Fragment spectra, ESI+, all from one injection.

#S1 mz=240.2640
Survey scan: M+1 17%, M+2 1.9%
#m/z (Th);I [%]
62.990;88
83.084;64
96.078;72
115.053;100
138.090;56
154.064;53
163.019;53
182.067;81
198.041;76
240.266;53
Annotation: Fragments with one fitting formula: 83.084 C6H11+. Formula: undetermined. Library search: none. RT = 664 s CE 15.

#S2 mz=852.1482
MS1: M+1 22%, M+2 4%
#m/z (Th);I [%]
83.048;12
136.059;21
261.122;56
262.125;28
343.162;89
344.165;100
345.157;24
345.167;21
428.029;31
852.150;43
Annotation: C25H41N7O18P3S+; most likely C25H40N7O18P3S as [M+H]+. No structure assigned. Estimated probability 0.76. RT = 628 s CE 15.
Assigned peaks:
83.048 = C5H7O+
136.059 = C4H10NO4+
852.150 = precursor
Structure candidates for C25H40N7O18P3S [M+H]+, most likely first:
Acetoacetyl-CoA, CC(=O)CC(=O)SCCNC(=O)CCNC(=O)C(O)C(C)(C)COP(=O)(O)OP(=O)(O)OCC1OC(n2cnc3c(N)ncnc32)C(O)C1OP(=O)(O)O: 19%
CC(C)=CC(=O)SCCNC(=O)CCNC(=O)C(O)C(C)(C)COP(=O)(O)OP(=O)(O)OCC1OC(n2cnc3c2ncn[n+]3[O-])C(O)C1OP(=O)(O)O (in silico): 3%
something else: 78%

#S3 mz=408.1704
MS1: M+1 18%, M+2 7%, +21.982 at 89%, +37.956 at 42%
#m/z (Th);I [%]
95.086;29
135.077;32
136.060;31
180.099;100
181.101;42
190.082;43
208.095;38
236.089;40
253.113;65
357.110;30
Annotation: Fragments with one fitting formula: 95.086 C7H11+. Formula: undetermined. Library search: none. RT = 634 s CE 15.

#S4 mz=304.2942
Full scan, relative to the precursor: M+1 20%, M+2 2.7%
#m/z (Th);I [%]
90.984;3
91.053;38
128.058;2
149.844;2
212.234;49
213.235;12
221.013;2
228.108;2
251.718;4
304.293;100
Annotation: Ranked ion formulas (unconfirmed): C16H38N3O2+, score 0.16. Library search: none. RT = 643 s CE 15.

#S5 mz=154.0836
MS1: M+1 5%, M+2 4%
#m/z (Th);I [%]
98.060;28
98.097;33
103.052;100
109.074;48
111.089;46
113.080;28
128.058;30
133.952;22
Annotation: Fragments with one fitting formula: 113.080 C4H9N4+, 98.097 C6H12N+. Formula: undetermined. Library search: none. RT = 639 s CE 15.

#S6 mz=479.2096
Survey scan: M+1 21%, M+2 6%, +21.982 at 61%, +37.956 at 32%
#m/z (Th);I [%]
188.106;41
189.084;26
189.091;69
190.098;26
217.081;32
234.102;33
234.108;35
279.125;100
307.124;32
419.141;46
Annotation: Formula: undetermined. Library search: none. RT = 664 s CE 15.

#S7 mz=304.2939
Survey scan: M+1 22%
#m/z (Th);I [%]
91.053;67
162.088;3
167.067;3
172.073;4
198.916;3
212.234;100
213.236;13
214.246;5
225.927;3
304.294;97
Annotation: Ranked ion formulas (unconfirmed): C16H38N3O2+, score 0.16. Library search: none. RT = 666 s CE 15.

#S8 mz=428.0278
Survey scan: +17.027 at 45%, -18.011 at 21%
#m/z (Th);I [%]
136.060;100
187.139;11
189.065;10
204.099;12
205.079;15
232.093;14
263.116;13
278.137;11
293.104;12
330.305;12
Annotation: Tentative composition C10H15N5O10PS+. Estimated probability 0.68. RT = 631 s CE 15.
Structure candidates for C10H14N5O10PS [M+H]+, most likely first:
Adenosine 5'-phosphosulfate, Nc1ncnc2c1ncn2C1OC(COP(=O)(O)OS(=O)(=O)O)C(O)C1O: 34%
Nc1ncnc2c1ncn2C1OC(COS(=O)(=O)OP(=O)(O)O)C(O)C1O: 7%
something else: 59%

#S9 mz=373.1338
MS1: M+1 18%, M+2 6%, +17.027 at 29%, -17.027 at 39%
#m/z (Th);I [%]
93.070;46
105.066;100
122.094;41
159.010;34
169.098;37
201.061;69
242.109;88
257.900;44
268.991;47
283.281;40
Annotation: Formula: undetermined. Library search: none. RT = 662 s CE 15.

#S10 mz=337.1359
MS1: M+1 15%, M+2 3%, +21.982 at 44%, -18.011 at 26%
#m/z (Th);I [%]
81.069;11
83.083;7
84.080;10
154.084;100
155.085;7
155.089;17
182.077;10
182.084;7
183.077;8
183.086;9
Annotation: Fragments with one fitting formula: 84.080 C5H10N+. Formula: undetermined. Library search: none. RT = 670 s CE 15.

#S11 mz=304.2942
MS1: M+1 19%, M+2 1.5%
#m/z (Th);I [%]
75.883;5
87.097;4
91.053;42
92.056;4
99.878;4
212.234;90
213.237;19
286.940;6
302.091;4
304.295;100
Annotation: Ranked ion formulas (unconfirmed): C16H38N3O2+, score 0.12. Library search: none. RT = 675 s CE 15.

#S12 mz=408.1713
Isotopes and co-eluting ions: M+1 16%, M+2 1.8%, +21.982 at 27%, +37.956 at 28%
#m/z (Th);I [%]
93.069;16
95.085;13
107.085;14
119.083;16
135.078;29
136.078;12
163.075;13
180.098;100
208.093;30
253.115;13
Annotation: Formula: undetermined. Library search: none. RT = 622 s CE 15.

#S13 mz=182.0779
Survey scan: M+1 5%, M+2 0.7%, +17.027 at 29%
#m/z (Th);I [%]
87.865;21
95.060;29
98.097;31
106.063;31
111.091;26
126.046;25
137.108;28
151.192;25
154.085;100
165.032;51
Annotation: Fragments with one fitting formula: 98.097 C6H12N+. Formula: undetermined. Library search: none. RT = 666 s CE 15.

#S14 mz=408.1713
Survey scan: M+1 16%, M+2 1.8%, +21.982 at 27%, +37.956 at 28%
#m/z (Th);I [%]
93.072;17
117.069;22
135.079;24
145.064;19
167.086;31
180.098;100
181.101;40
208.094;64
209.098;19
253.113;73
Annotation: Formula: undetermined. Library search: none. RT = 622 s CE 15.

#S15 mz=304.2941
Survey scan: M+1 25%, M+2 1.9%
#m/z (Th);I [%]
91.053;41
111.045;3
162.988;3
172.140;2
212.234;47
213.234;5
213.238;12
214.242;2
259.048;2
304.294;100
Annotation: Ranked ion formulas (unconfirmed): C16H38N3O2+, score 0.17. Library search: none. RT = 654 s CE 15.

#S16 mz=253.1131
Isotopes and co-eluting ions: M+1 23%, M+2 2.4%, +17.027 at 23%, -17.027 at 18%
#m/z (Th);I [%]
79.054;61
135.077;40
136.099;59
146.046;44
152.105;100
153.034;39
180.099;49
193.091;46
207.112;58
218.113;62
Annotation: Mass differences fit C2H4O2 to 193.091. Ranked ion formulas (unconfirmed): C11H17N4OS+, score 0.12. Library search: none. RT = 673 s CE 15.

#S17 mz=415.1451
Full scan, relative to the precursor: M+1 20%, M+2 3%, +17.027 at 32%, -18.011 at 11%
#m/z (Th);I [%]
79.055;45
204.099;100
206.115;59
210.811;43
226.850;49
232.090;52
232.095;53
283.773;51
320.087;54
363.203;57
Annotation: Fragments with one fitting formula: 79.055 C6H7+. Formula: undetermined. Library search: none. RT = 657 s CE 15.

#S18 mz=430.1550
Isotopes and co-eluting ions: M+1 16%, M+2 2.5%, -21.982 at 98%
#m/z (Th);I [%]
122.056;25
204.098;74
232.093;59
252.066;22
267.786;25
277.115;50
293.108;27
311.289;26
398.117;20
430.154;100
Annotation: Formula: undetermined. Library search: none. RT = 630 s CE 15.

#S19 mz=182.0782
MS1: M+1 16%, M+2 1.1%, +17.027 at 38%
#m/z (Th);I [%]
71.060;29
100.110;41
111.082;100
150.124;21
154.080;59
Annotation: Fragments with one fitting formula: 71.060 C3H7N2+. Formula: undetermined. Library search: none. RT = 655 s CE 15.

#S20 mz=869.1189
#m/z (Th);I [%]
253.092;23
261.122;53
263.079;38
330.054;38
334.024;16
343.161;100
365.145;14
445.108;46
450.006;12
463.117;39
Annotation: Likely multiply charged ion. This ion alone may not settle the call. Estimated probability 0.90. The spectrum may be mixed. RT = 633 s CE 15.

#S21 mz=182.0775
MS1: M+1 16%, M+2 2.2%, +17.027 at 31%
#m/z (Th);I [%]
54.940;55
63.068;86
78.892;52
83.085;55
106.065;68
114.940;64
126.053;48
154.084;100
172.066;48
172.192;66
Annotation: Fragments with one fitting formula: 83.085 C6H11+. Formula: undetermined. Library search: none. RT = 620 s CE 15.

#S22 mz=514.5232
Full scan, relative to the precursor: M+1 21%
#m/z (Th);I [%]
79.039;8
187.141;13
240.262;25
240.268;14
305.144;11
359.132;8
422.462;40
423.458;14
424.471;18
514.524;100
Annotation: Mass differences fit C3H9NO2 to 423.458. Formula: undetermined. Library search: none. RT = 615 s CE 15.

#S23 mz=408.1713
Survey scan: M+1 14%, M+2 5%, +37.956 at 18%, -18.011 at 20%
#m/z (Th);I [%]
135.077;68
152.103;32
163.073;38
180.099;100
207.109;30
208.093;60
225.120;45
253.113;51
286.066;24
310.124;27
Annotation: Formula: undetermined. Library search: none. RT = 668 s CE 15.

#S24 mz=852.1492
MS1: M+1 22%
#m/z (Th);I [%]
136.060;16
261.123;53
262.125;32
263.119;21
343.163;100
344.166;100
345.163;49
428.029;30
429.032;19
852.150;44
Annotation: C25H41N7O18P3S+; most likely C25H40N7O18P3S as [M+H]+. No structure assigned. Estimated probability 0.76. RT = 646 s CE 15.
Structure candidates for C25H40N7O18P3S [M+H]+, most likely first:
Acetoacetyl-CoA, CC(=O)CC(=O)SCCNC(=O)CCNC(=O)C(O)C(C)(C)COP(=O)(O)OP(=O)(O)OCC1OC(n2cnc3c(N)ncnc32)C(O)C1OP(=O)(O)O: 19%
CC(C)=CC(=O)SCCNC(=O)CCNC(=O)C(O)C(C)(C)COP(=O)(O)OP(=O)(O)OCC1OC(n2cnc3c2ncn[n+]3[O-])C(O)C1OP(=O)(O)O (in silico): 3%
something else: 78%

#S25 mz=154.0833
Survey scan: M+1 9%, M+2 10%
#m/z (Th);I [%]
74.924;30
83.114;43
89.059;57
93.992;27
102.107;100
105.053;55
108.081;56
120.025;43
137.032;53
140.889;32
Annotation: Fragments with one fitting formula: 89.059 C4H9O2+. Formula: undetermined. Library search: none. RT = 671 s CE 15.

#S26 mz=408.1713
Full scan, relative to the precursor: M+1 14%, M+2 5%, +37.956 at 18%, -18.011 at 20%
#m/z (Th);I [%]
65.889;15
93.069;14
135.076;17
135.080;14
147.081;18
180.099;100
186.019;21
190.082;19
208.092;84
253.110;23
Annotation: Formula: undetermined. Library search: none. RT = 667 s CE 15.

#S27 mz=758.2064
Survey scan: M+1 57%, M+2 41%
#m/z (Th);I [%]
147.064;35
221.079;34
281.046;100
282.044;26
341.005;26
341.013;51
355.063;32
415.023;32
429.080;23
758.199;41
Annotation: Ranked ion formulas (unconfirmed): C39H36NO15+, score 0.13. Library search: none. RT = 621 s CE 15.

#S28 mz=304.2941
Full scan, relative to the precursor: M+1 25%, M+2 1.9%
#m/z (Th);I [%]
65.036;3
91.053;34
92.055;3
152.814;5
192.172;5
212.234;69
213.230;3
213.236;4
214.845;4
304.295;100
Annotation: Ranked ion formulas (unconfirmed): C16H38N3O2+, score 0.19. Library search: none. RT = 654 s CE 15.

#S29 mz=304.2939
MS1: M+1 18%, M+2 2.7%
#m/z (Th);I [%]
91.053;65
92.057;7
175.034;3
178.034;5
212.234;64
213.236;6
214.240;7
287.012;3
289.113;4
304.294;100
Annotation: Ranked ion formulas (unconfirmed): C16H38N3O2+, score 0.26. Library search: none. RT = 633 s CE 15.

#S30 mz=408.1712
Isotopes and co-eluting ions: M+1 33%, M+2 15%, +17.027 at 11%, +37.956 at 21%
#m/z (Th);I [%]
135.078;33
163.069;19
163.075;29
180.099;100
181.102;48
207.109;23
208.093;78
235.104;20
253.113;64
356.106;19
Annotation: Formula: undetermined. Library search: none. RT = 612 s CE 15.

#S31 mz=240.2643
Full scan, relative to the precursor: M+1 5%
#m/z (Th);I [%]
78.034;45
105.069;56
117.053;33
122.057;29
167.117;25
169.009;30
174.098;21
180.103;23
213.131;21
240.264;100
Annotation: Formula: undetermined. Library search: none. RT = 616 s CE 15.

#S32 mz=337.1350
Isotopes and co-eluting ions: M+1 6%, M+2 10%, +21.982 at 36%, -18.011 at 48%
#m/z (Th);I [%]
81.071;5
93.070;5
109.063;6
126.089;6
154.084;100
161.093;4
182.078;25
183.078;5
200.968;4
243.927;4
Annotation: Fragments with one fitting formula: 93.070 C7H9+. Ranked ion formulas (unconfirmed): C11H21N4O8+, score 0.09. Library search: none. RT = 617 s CE 15.

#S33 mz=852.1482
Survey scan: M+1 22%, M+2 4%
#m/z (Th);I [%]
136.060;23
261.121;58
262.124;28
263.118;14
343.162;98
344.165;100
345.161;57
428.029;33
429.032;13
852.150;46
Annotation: C25H41N7O18P3S+; most likely C25H40N7O18P3S as [M+H]+. No structure assigned. Estimated probability 0.76. RT = 628 s CE 15.
Structure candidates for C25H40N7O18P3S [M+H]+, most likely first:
Acetoacetyl-CoA, CC(=O)CC(=O)SCCNC(=O)CCNC(=O)C(O)C(C)(C)COP(=O)(O)OP(=O)(O)OCC1OC(n2cnc3c(N)ncnc32)C(O)C1OP(=O)(O)O: 19%
CC(C)=CC(=O)SCCNC(=O)CCNC(=O)C(O)C(C)(C)COP(=O)(O)OP(=O)(O)OCC1OC(n2cnc3c2ncn[n+]3[O-])C(O)C1OP(=O)(O)O (in silico): 3%
something else: 78%

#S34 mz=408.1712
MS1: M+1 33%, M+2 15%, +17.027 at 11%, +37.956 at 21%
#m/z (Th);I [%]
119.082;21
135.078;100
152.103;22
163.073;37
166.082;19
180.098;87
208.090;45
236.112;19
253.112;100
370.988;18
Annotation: Formula: undetermined. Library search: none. RT = 612 s CE 15.

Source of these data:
Acquired on: Waters SYNAPT G2-S
